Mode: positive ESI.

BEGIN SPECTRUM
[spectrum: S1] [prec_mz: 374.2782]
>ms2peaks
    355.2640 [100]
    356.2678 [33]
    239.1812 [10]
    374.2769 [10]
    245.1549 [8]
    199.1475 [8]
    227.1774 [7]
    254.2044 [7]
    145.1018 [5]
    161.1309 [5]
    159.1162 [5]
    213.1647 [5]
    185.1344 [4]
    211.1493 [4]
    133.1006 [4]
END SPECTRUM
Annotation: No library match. Candidate ion formulas, none certain: C22H36N3O2+ 0.70. If right, neutral C22H35N3O2, [M+H]+. Assuming C22H36N3O2+: peaks explained: 245.1549 C16H21O2+, 239.1812 C18H23+, 199.1475 C15H19+. RT 4.6 min.

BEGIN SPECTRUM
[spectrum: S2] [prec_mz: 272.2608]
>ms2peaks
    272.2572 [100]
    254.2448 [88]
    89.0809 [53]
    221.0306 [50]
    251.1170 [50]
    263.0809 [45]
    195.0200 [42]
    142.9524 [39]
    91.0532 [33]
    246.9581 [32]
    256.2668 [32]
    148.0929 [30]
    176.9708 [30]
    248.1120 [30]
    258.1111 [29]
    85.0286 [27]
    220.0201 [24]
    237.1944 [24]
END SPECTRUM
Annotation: Ion formula C16H34NO2+; adduct and structure open. A better scan would help confirm this. Some main peaks are unassigned, so the spectrum may be mixed. RT 4.8 min.

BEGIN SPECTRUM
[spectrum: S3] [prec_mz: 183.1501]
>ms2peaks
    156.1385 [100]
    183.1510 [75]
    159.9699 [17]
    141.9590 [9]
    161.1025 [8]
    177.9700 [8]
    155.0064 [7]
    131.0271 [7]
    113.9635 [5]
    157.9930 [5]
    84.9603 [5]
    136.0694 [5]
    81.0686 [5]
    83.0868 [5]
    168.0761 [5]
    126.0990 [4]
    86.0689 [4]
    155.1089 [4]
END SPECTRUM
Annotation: C10H19N2O+; most likely C10H18N2O as [M+H]+. No structure assigned. A better scan would help confirm this. RT 3.1 min.

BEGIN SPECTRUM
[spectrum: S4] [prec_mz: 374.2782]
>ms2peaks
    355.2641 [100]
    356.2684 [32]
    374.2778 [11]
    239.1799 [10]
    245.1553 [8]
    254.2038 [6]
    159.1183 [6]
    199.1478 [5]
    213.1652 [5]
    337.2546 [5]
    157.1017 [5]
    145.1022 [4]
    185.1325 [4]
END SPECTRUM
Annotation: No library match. Candidate ion formulas, none certain: C22H36N3O2+ 0.71. If right, neutral C22H35N3O2, [M+H]+. Assuming C22H36N3O2+: fragment formulas: 245.1553 C16H21O2+, 239.1799 C18H23+. RT 4.6 min.

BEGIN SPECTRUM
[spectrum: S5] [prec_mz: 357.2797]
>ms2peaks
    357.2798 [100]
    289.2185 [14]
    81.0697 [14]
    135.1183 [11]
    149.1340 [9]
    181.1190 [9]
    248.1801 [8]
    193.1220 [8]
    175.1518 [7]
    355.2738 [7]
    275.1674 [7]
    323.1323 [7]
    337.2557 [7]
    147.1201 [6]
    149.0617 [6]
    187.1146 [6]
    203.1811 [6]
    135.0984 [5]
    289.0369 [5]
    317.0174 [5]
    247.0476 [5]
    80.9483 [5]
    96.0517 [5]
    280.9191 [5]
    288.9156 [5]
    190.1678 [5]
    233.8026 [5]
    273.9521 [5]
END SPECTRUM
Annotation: Best ion formula, uncertain: C24H37O2+. RT 4.4 min.

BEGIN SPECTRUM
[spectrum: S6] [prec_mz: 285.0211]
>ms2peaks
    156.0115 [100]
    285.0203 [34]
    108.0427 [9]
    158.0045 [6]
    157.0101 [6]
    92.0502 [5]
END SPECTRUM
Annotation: Peaks explained: 156.0115 C6H6NO2S+, 92.0502 C6H6N+. Tentatively Sulfachloropyridazine, Nc1ccc(S(=O)(=O)Nc2ccc(Cl)nn2)cc1 (C10H9ClN4O2S, [M+H]+). RT 2.6 min.
Ranked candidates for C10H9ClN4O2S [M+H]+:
  Sulfachloropyridazine, Nc1ccc(S(=O)(=O)Nc2ccc(Cl)nn2)cc1: 61%
  something else: 39%

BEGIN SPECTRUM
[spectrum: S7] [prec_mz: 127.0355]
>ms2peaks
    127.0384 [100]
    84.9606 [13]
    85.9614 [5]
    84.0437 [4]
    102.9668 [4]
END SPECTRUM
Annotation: Likely inorganic or metal-containing ion. A better scan would help confirm this. RT 1.3 min.

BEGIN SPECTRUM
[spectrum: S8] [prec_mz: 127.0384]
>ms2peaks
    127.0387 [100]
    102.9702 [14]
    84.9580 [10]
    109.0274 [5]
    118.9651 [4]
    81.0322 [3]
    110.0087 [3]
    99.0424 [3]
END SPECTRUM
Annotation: Best ion formula, uncertain: C6H7O3+. RT 0.6 min.

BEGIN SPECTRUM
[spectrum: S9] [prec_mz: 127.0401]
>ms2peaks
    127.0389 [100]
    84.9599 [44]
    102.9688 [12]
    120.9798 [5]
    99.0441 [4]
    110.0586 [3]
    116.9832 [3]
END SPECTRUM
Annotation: Likely inorganic or metal-containing ion. RT 1.3 min.

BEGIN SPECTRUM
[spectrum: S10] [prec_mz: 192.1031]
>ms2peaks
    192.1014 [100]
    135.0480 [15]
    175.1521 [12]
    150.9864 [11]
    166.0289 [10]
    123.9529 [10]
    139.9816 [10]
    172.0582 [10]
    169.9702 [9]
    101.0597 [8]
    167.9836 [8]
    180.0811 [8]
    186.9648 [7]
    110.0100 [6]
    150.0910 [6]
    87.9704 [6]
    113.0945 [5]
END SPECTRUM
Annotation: Ion formula C11H14NO2+; adduct and structure open. A better scan would help confirm this. RT 2.1 min.

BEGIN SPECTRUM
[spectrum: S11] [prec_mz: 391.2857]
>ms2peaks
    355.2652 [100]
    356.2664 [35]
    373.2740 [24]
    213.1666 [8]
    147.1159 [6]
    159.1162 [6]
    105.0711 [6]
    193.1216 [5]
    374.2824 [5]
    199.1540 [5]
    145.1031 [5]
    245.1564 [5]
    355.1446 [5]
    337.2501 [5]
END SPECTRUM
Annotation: Peaks explained: 373.2740 C24H37O3+, 355.2652 C24H35O2+. Likely cholic acid, CC(CCC(=O)O)C1CCC2C3C(O)CC4CC(O)CCC4(C)C3CC(O)C12C or a close isomer (C24H40O5, [M+H-H2O]+). RT 4.6 min.
Ranked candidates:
  cholic acid, CC(CCC(=O)O)C1CCC2C3C(O)CC4CC(O)CCC4(C)C3CC(O)C12C as [M+H-H2O]+: 36%
  CC(CCC(=O)O)C1CCC2C3CCC4CC(O)CCC4(C)C34OC4CC12C as [M+H]+: 4%
  3beta-Hydroxy-11-oxo-5beta-cholan-24-oic Acid, CC(CCC(=O)O)C1CCC2C3CCC4CC(O)CCC4(C)C3C(=O)CC12C as [M+H]+: 4%
  CC(CCC(=O)O)C1CCC2C3C(O)CC4CC(O)CCC4(C)C3C(O)CC12C as [M+H-H2O]+: 4%
  3alpha,12alpha,15alpha-Trihydroxy-5beta-cholan-24-oic Acid, CC(CCC(=O)O)C1CC(O)C2C3CCC4CC(O)CCC4(C)C3CC(O)C12C as [M+H-H2O]+: 4%
  something else: 48%

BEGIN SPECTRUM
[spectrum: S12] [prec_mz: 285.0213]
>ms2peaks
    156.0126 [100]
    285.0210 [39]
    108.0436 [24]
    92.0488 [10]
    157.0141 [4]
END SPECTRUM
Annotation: Assigned ions: 156.0126 C6H6NO2S+, 108.0436 C6H6NO+, 92.0488 C6H6N+. Likely Sulfachloropyridazine, Nc1ccc(S(=O)(=O)Nc2ccc(Cl)nn2)cc1 (C10H9ClN4O2S, [M+H]+). Likely class: Benzene and substituted derivatives. RT 2.6 min.
Ranked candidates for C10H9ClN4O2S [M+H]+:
  Sulfachloropyridazine, Nc1ccc(S(=O)(=O)Nc2ccc(Cl)nn2)cc1: 77%
  Sulfaclozine, Nc1ccc(S(=O)(=O)Nc2cncc(Cl)n2)cc1: 11%
  something else: 12%

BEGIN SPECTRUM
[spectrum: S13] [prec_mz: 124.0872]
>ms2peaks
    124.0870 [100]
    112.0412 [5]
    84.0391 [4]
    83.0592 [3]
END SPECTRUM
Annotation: Best ion formula, uncertain: C6H10N3+. RT 4.3 min.

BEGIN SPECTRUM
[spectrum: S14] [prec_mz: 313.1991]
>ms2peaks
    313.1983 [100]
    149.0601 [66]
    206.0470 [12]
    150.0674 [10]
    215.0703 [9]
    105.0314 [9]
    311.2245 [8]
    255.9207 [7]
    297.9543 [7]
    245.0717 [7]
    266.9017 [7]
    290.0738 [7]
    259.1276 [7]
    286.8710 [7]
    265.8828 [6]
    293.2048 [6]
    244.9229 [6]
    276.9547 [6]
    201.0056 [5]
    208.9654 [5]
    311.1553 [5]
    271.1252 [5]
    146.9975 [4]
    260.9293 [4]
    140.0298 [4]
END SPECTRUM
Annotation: Best ion formula, uncertain: C17H29O5+. A better scan would help confirm this. RT 4.0 min.

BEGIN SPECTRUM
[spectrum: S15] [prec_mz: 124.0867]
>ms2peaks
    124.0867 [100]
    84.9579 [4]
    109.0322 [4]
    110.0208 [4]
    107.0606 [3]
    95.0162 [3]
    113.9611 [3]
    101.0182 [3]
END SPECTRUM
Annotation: Best ion formula, uncertain: C6H10N3+. RT 4.4 min.

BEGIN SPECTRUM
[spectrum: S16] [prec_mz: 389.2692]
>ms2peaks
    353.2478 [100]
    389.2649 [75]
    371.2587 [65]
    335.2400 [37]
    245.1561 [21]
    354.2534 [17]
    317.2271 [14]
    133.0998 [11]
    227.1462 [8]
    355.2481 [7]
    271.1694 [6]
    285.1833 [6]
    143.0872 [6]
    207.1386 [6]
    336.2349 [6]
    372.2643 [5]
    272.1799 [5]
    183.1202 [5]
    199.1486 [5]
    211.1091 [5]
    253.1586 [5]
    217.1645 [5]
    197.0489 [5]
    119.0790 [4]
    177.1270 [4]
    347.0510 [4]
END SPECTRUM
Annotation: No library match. No formula scored well. Precursor loses H2O to 371.2587, 2 H2O to 353.2478. RT 4.3 min.

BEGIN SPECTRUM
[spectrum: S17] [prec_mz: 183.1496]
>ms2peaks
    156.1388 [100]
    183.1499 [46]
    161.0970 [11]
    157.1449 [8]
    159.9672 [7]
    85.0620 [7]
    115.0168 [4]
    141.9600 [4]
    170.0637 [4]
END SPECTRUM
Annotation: C10H19N2O+; most likely C10H18N2O as [M+H]+. No structure assigned. A better scan would help confirm this. RT 3.1 min.

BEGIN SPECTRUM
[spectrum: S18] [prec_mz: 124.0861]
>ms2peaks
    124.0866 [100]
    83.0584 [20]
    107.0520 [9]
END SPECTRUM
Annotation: Best ion formula, uncertain: C6H10N3+. A better scan would help confirm this. RT 4.9 min.

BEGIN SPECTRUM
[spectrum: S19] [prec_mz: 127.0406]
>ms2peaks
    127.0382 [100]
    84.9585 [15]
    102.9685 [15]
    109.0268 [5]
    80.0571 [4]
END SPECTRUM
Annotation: Likely inorganic or metal-containing ion. A better scan would help confirm this. RT 1.3 min.

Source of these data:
Source: Homo sapiens
MS platform: impact
Time: day 0
Extract: ethanol-water (9:1)
Clinical group: healthy
Method: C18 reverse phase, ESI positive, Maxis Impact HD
Material: feces
Study: Malawi Legume Study
